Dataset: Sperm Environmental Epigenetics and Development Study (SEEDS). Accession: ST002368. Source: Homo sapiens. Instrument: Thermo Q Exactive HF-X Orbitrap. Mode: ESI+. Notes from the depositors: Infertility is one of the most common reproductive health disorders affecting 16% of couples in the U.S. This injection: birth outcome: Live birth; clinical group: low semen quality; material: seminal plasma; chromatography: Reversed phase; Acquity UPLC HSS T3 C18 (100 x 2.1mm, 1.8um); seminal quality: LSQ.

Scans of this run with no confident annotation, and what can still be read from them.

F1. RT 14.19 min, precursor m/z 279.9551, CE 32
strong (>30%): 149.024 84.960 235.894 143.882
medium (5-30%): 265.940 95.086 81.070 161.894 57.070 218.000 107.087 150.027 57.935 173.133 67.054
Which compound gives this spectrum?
Likely inorganic or metal-containing ion. Estimated probability 0.80. The spectrum may be mixed.

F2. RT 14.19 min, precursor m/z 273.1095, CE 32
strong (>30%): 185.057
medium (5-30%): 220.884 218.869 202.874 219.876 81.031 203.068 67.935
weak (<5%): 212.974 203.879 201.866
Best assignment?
Ion formula probably C14H18NaO4+. Estimated probability 0.53. The spectrum may be mixed.
Peak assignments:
203.068: C10H12NaO3+ (loss of C4H6O)
185.057: C10H10NaO2+ (loss of C4H8O2)
81.031: C3H6NaO+

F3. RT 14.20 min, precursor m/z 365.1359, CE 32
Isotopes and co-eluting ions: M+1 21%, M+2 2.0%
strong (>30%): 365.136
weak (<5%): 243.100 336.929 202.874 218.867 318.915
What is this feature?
Composition C20H22NaO5+; not identified further. This ion alone may not settle the call.

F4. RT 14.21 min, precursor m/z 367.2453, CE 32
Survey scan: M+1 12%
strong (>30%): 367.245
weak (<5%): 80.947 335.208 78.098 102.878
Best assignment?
Composition C19H36NaO5+; not identified further. This ion alone may not settle the call.

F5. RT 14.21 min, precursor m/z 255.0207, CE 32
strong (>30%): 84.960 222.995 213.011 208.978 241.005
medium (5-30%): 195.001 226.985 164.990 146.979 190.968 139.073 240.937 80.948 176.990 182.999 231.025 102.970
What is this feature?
Likely calcium adduct ion: CaC6H15O6S+. Estimated probability 0.57. The spectrum may be mixed.

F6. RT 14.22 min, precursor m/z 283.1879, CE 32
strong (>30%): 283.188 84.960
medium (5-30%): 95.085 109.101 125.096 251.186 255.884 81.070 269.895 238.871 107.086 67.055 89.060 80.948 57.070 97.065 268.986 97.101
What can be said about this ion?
Low-mass fragments fit 97.101 C7H13+, 89.060 C4H9O2+, 81.070 C6H9+, 67.055 C5H7+, 57.070 C4H9+. Often a marker: 89.060 (polyethylene glycol unit); isomers are possible. No confident formula. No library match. The spectrum may be mixed.

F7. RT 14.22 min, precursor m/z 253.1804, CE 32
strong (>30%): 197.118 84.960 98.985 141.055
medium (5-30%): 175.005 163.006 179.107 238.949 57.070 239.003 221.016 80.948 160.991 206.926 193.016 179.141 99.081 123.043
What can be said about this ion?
Ion formula probably C15H25O3+. This ion alone may not settle the call. The spectrum may be mixed.

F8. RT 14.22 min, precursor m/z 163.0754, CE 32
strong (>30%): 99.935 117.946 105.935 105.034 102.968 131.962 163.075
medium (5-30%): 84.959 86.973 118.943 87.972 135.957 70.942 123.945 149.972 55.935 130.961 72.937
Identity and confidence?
Likely inorganic or metal-containing ion. Estimated probability 0.80. The spectrum may be mixed.

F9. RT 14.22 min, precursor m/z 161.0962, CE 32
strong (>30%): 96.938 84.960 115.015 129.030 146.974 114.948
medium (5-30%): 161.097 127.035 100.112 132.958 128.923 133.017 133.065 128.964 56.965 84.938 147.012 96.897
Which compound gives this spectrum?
Ion formula probably C11H13O+. May be an in-source fragment. Some main peaks are unassigned, so the spectrum may be mixed. The spectrum may be mixed.

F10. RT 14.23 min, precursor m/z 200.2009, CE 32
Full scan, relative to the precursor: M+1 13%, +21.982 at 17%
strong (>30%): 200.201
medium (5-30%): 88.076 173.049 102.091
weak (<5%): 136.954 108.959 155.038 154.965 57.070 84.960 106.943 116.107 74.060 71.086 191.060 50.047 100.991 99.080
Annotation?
Likely formula C12H25NO ([M+H]+, ion C12H26NO+).

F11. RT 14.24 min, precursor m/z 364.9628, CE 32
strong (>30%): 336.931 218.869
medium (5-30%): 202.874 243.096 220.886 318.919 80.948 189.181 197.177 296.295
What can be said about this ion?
Likely inorganic or metal-containing ion. Estimated probability 0.80. The spectrum may be mixed.

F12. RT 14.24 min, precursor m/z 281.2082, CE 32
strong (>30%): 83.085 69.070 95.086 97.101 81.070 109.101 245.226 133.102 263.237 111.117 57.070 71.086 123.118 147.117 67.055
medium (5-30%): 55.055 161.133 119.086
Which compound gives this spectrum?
Low-mass fragments fit 111.117 C8H15+, 97.101 C7H13+, 83.085 C6H11+, 81.070 C6H9+, 71.086 C5H11+, 69.070 C5H9+, 67.055 C5H7+, 57.070 C4H9+, 55.055 C4H7+. No confident formula. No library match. The spectrum may be mixed.

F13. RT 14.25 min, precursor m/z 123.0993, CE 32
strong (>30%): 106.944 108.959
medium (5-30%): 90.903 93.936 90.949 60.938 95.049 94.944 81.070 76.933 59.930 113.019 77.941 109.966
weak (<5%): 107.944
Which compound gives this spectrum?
No confident formula. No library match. The spectrum may be mixed.

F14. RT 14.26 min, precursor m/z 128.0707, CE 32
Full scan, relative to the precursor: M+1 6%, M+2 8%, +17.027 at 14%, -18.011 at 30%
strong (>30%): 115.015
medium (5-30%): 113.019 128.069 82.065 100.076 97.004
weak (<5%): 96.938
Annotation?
Composition C6H10NO2+; not identified further. This scan alone may not settle the call. Some main peaks are unassigned, so the spectrum may be mixed.

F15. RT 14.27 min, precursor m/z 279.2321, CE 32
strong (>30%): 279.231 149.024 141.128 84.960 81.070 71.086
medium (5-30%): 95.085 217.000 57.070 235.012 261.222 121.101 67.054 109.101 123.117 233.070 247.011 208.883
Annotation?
Composition C18H31O2+; not identified further. Estimated probability 0.99. The spectrum may be mixed.
Peak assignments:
279.231: C18H31O2+ (precursor)
261.222: C18H29O+ (loss of H2O)
141.128: C9H17O+
123.117: C9H15+
121.101: C9H13+
109.101: C8H13+
95.085: C7H11+
81.070: C6H9+
71.086: C5H11+
67.054: C5H7+
57.070: C4H9+

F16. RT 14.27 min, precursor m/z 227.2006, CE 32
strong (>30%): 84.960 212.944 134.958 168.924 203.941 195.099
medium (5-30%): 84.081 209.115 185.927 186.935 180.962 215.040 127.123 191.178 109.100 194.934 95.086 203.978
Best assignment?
Low-mass fragments fit 95.086 C7H11+. No confident formula. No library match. The spectrum may be mixed.

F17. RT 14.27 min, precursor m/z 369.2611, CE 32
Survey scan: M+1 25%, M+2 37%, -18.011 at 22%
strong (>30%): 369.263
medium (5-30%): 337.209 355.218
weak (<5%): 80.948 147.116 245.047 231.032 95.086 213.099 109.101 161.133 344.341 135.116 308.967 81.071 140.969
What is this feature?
Low-mass fragments fit 161.133 C12H17+, 109.101 C8H13+, 95.086 C7H11+. No confident formula. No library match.

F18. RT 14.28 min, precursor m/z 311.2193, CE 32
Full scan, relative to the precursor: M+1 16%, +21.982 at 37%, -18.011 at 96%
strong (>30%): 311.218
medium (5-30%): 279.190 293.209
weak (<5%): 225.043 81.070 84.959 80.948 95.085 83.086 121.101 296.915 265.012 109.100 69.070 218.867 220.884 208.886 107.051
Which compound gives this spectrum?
Likely formula C16H32O4 ([M+Na]+, ion C16H32NaO4+).

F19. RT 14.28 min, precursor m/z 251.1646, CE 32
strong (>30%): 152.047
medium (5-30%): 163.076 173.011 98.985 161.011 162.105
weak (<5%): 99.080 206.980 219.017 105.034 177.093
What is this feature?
Ion formula probably C15H23O3+. Estimated probability 0.52. The spectrum may be mixed.
Peak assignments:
163.076: C10H11O2+ (loss of C5H12O)
152.047: C8H8O3+•
105.034: C7H5O+
99.080: C6H11O+

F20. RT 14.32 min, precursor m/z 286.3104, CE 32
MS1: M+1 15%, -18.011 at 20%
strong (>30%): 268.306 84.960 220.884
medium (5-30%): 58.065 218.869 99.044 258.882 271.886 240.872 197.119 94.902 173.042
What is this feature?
Low-mass fragments fit 58.065 C3H8N+. No confident formula. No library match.

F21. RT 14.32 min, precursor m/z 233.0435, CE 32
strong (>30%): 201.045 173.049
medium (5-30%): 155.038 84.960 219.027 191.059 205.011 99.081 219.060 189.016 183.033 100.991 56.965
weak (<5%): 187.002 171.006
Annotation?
No confident formula. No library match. The spectrum may be mixed.

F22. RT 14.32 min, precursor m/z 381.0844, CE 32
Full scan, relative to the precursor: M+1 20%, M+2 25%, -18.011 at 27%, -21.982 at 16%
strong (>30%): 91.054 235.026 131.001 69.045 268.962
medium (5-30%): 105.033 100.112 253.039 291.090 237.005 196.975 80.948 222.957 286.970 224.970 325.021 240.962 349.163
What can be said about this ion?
Precursor loses C6H10O4 to 235.026. Low-mass fragments fit 100.112 C6H14N+, 91.054 C7H7+, 69.045 C3H5N2+. Often a marker: 91.054 (benzyl or tropylium); isomers are possible. No confident formula. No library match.

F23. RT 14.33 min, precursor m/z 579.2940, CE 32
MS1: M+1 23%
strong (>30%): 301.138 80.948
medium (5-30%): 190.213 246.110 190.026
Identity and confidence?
Ion formula probably C32H44NaO8+. This scan alone may not settle the call. Some main peaks are unassigned, so the spectrum may be mixed.

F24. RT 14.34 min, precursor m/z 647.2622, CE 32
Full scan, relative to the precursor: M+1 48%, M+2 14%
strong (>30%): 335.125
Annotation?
Ion formula probably C38H40NaO8+. Estimated probability 0.70.
Peak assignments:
335.125: C19H20NaO4+

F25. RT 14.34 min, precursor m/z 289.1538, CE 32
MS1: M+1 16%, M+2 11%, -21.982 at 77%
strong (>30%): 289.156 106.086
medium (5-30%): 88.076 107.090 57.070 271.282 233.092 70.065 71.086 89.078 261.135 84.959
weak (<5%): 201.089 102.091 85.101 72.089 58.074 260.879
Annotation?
Precursor loses C4H8 to 233.092. Low-mass fragments fit 106.086 C4H12NO2+, 88.076 C4H10NO+, 85.101 C6H13+, 71.086 C5H11+, 70.065 C4H8N+, 57.070 C4H9+. Often a marker: 70.065 (proline immonium); isomers are possible. No confident formula. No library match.
